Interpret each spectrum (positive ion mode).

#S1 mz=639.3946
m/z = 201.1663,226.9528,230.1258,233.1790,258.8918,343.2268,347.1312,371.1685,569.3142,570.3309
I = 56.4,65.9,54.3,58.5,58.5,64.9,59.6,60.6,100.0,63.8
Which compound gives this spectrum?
Ion formula probably C36H56NaO8+. A better scan would help confirm this. Observed at 669 s.

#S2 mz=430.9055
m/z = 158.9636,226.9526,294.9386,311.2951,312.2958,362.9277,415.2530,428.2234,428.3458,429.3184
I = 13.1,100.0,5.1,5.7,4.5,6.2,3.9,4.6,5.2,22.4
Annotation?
Likely inorganic or metal-containing ion. A better scan would help confirm this. (p = 0.72). Observed at 687 s.

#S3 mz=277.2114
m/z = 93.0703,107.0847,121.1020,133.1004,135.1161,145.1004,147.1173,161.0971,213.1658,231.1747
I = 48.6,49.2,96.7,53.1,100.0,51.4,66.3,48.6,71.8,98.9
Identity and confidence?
Ion formula probably C16H30NaO2+. Another ion of the same compound would help confirm this. Observed at 482 s.

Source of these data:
Sample origin: Cyanobacteria
Acquired on: maXis
Preparation in this study: Cyanobacterial extracts fractionated in 96-well plates, analyzed by LC-ESI-qToF MS/MS on a maXis instrument.
Method: LC-ESI-qToF MS/MS, maXis
Title: Cyanobacteria
Accession: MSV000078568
